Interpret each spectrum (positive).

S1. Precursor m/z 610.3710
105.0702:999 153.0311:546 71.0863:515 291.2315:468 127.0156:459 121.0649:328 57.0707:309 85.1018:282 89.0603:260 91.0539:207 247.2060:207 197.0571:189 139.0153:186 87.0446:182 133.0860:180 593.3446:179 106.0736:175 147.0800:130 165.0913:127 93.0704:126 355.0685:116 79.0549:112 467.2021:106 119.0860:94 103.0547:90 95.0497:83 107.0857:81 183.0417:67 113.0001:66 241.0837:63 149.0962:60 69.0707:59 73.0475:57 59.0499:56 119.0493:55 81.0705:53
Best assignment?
Tentative composition C29H57NO10P+. This spectrum alone may not be enough to confirm it. CE 27.5.
Annotated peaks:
  57.0707 C4H9+
  59.0499 C3H7O+
  69.0707 C5H9+
  71.0863 C5H11+
  79.0549 C6H7+
  81.0705 C6H9+
  85.1018 C6H13+
  87.0446 C4H7O2+
  89.0603 C4H9O2+
  91.0539 C7H7+
  93.0704 C7H9+
  95.0497 C6H7O+
  103.0547 C8H7+
  105.0702 C8H9+
  107.0857 C8H11+
  113.0001 CH6O4P+
  119.0493 C8H7O+
  119.0860 C9H11+
  121.0649 C8H9O+
  127.0156 C2H8O4P+
  133.0860 C6H13O3+
  139.0153 C3H8O4P+
  147.0800 C10H11O+
  149.0962 C10H13O+
  153.0311 C4H10O4P+
  165.0913 C10H13O2+
  183.0417 C5H12O5P+
  197.0571 C6H14O5P+
  241.0837 C8H18O6P+
  247.2060 C17H27O+
  291.2315 C19H31O2+
  593.3446 C29H54O10P+ (loss of NH3)

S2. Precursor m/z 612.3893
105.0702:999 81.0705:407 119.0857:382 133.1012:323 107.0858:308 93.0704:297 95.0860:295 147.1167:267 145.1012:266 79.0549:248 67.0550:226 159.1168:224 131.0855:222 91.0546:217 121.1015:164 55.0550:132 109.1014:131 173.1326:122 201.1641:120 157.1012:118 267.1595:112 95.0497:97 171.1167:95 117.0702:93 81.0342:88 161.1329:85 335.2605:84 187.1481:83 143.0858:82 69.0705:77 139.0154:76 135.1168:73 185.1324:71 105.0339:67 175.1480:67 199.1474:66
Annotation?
Tentative composition C36H54NO7+. CE 27.5.
Annotated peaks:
  55.0550 C4H7+
  67.0550 C5H7+
  69.0705 C5H9+
  79.0549 C6H7+
  81.0342 C5H5O+
  81.0705 C6H9+
  91.0546 C7H7+
  93.0704 C7H9+
  95.0497 C6H7O+
  95.0860 C7H11+
  105.0339 C7H5O+
  105.0702 C8H9+
  107.0858 C8H11+
  109.1014 C8H13+
  117.0702 C9H9+
  119.0857 C9H11+
  121.1015 C9H13+
  131.0855 C10H11+
  133.1012 C10H13+
  135.1168 C10H15+
  143.0858 C11H11+
  145.1012 C11H13+
  147.1167 C11H15+
  157.1012 C12H13+
  159.1168 C12H15+
  161.1329 C12H17+
  171.1167 C13H15+
  173.1326 C13H17+
  175.1480 C13H19+
  185.1324 C14H17+
  187.1481 C14H19+
  199.1474 C15H19+
  201.1641 C15H21+
  267.1595 C15H23O4+

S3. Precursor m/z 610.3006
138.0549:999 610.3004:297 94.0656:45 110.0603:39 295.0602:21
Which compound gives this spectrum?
Ranked ion formulas (unconfirmed): C34H44NO9+ (94% of fragment height). Under C34H44NO9+: main product ions: 138.0549 C7H8NO2+, 94.0656 C6H8N+. CE 27.5.

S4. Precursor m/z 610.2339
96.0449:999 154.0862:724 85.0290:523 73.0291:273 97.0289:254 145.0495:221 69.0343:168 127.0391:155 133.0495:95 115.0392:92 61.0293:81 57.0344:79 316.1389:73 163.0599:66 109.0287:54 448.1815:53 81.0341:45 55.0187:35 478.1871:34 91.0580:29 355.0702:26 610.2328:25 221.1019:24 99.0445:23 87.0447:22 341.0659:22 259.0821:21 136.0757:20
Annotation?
Tentative composition C25H40NO16+. CE 27.5.
Annotated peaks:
  57.0344 C3H5O+
  61.0293 C2H5O2+
  69.0343 C4H5O+
  73.0291 C3H5O2+
  81.0341 C5H5O+
  85.0290 C4H5O2+
  96.0449 C5H6NO+
  97.0289 C5H5O2+
  109.0287 C6H5O2+
  115.0392 C5H7O3+
  127.0391 C6H7O3+
  133.0495 C5H9O4+
  145.0495 C6H9O4+
  154.0862 C8H12NO2+
  163.0599 C6H11O5+
  316.1389 C14H22NO7+
  448.1815 C19H30NO11+
  610.2328 C25H40NO16+ (precursor)

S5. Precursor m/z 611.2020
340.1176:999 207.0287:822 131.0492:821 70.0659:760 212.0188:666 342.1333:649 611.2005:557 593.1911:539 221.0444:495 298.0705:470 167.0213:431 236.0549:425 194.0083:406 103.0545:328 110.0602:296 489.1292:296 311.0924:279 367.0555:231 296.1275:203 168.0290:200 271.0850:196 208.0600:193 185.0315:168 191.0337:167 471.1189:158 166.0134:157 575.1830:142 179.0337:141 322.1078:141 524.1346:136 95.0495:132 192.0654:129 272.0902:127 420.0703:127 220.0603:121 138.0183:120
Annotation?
C34H31N2O9+; most likely C34H30N2O9 as [M+H]+. No structure assigned. CE 27.5.
Annotated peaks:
  70.0659 C4H8N+
  95.0495 C6H7O+
  103.0545 C8H7+
  110.0602 C6H8NO+
  131.0492 C9H7O+
  138.0183 C6H4NO3+
  166.0134 C7H4NO4+
  167.0213 C7H5NO4+•
  168.0290 C7H6NO4+
  179.0337 C9H7O4+
  185.0315 C7H7NO5+•
  191.0337 C10H7O4+
  192.0654 C10H10NO3+
  207.0287 C10H7O5+
  208.0600 C10H10NO4+
  212.0188 C8H6NO6+
  220.0603 C11H10NO4+
  221.0444 C11H9O5+
  236.0549 C11H10NO5+
  271.0850 C15H13NO4+•
  272.0902 C12H16O7+•
  296.1275 C18H18NO3+
  298.0705 C16H12NO5+
  311.0924 C18H15O5+
  322.1078 C19H16NO4+
  340.1176 C19H18NO5+
  342.1333 C19H20NO5+
  367.0555 C18H11N2O7+
  471.1189 C26H19N2O7+
  489.1292 C26H21N2O8+
  524.1346 C30H22NO8+ (loss of C4H9NO)
  575.1830 C34H27N2O7+ (loss of 2 H2O)
  593.1911 C34H29N2O8+ (loss of H2O)
  611.2005 C34H31N2O9+ (precursor)

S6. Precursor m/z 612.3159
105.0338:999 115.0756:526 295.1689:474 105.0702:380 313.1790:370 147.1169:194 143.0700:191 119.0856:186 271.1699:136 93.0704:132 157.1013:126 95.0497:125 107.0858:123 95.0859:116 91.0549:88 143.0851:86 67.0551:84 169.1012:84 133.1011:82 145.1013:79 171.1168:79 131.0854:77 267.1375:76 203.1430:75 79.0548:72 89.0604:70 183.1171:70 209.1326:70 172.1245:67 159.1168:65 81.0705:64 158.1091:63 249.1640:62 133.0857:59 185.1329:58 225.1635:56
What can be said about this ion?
Ranked ion formulas (unconfirmed): C27H51NO12P+ (93% of fragment height). Small ions: 171.1168 C13H15+, 169.1012 C13H13+, 159.1168 C12H15+, 157.1013 C12H13+, 147.1169 C11H15+, 145.1013 C11H13+, 133.1011 C10H13+, 133.0857 C6H13O3+, 131.0854 C10H11+, 119.0856 C9H11+, 115.0756 C6H11O2+, 107.0858 C8H11+, 105.0702 C8H9+, 95.0859 C7H11+, 95.0497 C6H7O+, 93.0704 C7H9+, 91.0549 C7H7+, 89.0604 C4H9O2+, 81.0705 C6H9+, 79.0548 C6H7+. CE 27.5.

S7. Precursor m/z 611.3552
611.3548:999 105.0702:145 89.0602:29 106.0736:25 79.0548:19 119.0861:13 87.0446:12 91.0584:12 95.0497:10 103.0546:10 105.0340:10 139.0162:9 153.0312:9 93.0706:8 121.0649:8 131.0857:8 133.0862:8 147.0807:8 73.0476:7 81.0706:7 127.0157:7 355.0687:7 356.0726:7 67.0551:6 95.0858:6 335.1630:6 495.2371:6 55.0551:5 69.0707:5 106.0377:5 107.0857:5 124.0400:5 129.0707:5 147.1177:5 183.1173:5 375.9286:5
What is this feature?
Tentative composition C34H52NaO8+. CE 27.5.
Annotated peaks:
  67.0551 C5H7+
  79.0548 C6H7+
  81.0706 C6H9+
  87.0446 C4H7O2+
  93.0706 C7H9+
  95.0497 C6H7O+
  95.0858 C7H11+
  103.0546 C8H7+
  105.0340 C7H5O+
  105.0702 C8H9+
  119.0861 C9H11+
  121.0649 C8H9O+
  127.0157 C7H4NaO+
  131.0857 C10H11+
  147.0807 C10H11O+
  153.0312 C9H6NaO+
  335.1630 C20H24NaO3+
  495.2371 C27H36NaO7+
  611.3548 C34H52NaO8+ (precursor)

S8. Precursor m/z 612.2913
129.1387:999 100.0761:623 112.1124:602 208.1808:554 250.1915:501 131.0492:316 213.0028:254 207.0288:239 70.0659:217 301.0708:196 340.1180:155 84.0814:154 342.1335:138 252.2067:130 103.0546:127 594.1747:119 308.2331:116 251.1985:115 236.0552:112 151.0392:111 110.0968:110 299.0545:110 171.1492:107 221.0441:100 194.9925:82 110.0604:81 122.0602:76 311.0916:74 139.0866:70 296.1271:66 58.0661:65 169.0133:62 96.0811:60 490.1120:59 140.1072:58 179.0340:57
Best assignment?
Ranked ion formulas (unconfirmed): C32H42N3O9+ (89% of fragment height). Small ions: 171.1492 C9H19N2O+, 140.1072 C8H14NO+, 139.0866 C7H11N2O+, 129.1387 C7H17N2+, 122.0602 C7H8NO+, 112.1124 C7H14N+, 110.0968 C7H12N+, 110.0604 C6H8NO+, 103.0546 C8H7+, 100.0761 C5H10NO+, 96.0811 C6H10N+, 84.0814 C5H10N+. CE 27.5.

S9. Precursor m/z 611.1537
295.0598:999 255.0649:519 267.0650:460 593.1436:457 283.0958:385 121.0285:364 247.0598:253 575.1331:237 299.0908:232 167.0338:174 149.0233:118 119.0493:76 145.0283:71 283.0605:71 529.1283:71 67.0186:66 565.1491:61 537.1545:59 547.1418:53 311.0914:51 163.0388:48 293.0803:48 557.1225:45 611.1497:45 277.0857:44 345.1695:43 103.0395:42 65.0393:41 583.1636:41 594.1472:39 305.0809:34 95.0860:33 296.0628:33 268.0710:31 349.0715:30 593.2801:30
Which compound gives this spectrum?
Precursor loses H2O to 593.1436, 2 H2O to 575.1331. CE 27.5.

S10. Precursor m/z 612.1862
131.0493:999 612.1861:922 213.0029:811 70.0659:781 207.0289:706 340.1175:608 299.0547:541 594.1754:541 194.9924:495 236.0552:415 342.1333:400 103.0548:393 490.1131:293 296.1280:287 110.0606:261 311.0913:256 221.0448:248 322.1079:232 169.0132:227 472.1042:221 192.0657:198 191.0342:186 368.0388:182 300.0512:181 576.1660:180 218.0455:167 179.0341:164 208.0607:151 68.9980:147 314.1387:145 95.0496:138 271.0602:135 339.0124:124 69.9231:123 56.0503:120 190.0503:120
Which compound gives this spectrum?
Precursor loses H2O to 594.1754, 2 H2O to 576.1660. Small ions: 110.0606 C6H8NO+, 103.0548 C8H7+, 95.0496 C6H7O+. CE 27.5.

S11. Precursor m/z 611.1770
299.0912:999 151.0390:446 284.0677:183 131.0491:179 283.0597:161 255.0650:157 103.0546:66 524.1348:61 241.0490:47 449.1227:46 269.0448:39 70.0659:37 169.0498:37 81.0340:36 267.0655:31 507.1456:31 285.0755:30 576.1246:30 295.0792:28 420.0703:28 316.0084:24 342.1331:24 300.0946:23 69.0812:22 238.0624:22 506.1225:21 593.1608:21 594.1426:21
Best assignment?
Ranked ion formulas (unconfirmed): C32H27N4O9+ (91% of fragment height). Small ions: 103.0546 C8H7+. CE 27.5.

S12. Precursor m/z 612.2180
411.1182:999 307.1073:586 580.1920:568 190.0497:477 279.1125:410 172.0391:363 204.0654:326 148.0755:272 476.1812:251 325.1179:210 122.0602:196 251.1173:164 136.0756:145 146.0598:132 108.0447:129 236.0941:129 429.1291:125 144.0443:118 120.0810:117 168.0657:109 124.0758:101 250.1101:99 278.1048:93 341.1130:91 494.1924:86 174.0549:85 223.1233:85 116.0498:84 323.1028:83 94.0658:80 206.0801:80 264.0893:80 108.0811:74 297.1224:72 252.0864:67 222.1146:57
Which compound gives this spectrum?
Precursor loses CH4O to 580.1920. Small ions: 168.0657 C8H10NO3+, 146.0598 C9H8NO+, 136.0756 C8H10NO+, 124.0758 C7H10NO+, 122.0602 C7H8NO+, 120.0810 C8H10N+, 116.0498 C8H6N+, 108.0811 C7H10N+, 108.0447 C6H6NO+, 94.0658 C6H8N+. CE 27.5.

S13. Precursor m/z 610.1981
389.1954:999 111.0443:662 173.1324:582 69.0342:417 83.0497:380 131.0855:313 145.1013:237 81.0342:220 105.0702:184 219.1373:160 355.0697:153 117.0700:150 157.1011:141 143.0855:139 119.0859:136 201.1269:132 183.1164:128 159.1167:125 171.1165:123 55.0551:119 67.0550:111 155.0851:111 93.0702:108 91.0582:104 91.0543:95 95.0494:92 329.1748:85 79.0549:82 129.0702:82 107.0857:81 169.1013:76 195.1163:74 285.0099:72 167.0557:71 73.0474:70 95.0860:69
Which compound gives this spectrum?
Small ions: 173.1324 C13H17+, 171.1165 C13H15+, 169.1013 C13H13+, 159.1167 C12H15+, 157.1011 C12H13+, 145.1013 C11H13+, 143.0855 C11H11+, 131.0855 C10H11+, 129.0702 C10H9+, 119.0859 C9H11+, 117.0700 C9H9+, 111.0443 C6H7O2+, 107.0857 C8H11+, 105.0702 C8H9+, 95.0860 C7H11+, 95.0494 C6H7O+, 93.0702 C7H9+, 91.0543 C7H7+, 83.0497 C5H7O+, 81.0342 C5H5O+, 79.0549 C6H7+. CE 27.5.

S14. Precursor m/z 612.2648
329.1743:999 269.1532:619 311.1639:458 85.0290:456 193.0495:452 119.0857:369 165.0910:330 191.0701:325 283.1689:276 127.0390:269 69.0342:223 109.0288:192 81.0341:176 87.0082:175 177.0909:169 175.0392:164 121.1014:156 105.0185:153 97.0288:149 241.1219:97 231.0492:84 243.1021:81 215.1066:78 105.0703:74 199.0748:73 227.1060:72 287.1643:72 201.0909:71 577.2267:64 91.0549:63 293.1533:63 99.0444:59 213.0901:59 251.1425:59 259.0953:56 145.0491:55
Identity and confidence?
C29H42NO13+; most likely C29H38O13 as [M+NH4]+. No structure assigned. CE 27.5.
Annotated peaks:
  69.0342 C4H5O+
  81.0341 C5H5O+
  85.0290 C4H5O2+
  87.0082 C3H3O3+
  91.0549 C7H7+
  97.0288 C5H5O2+
  99.0444 C5H7O2+
  105.0185 C3H5O4+
  105.0703 C8H9+
  109.0288 C6H5O2+
  119.0857 C9H11+
  121.1014 C9H13+
  127.0390 C6H7O3+
  145.0491 C6H9O4+
  165.0910 C10H13O2+
  175.0392 C10H7O3+
  177.0909 C11H13O2+
  191.0701 C11H11O3+
  193.0495 C10H9O4+
  199.0748 C13H11O2+
  201.0909 C13H13O2+
  215.1066 C14H15O2+
  231.0492 C9H11O7+
  241.1219 C16H17O2+
  243.1021 C15H15O3+
  251.1425 C18H19O+
  269.1532 C18H21O2+
  283.1689 C19H23O2+
  287.1643 C18H23O3+
  293.1533 C20H21O2+
  311.1639 C20H23O3+
  329.1743 C20H25O4+
  577.2267 C29H37O12+ (loss of H2O + NH3)

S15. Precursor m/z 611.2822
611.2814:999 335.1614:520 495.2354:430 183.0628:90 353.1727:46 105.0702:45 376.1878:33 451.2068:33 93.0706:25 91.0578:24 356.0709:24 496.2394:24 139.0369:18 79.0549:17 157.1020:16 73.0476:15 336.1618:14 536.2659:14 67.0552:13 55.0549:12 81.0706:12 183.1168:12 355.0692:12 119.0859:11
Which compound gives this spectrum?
Tentative composition C32H44NaO10+. CE 27.5.
Annotated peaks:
  93.0706 C7H9+
  105.0702 C8H9+
  183.0628 C7H12NaO4+
  335.1614 C20H24NaO3+
  353.1727 C20H26NaO4+
  495.2354 C27H36NaO7+
  611.2814 C32H44NaO10+ (precursor)

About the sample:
Study organism: Scutellaria barbata
Acquired on: Q Exactive
Title: Reference metabolome of Scutellaria barbata, several tissues, redundant spectra removed
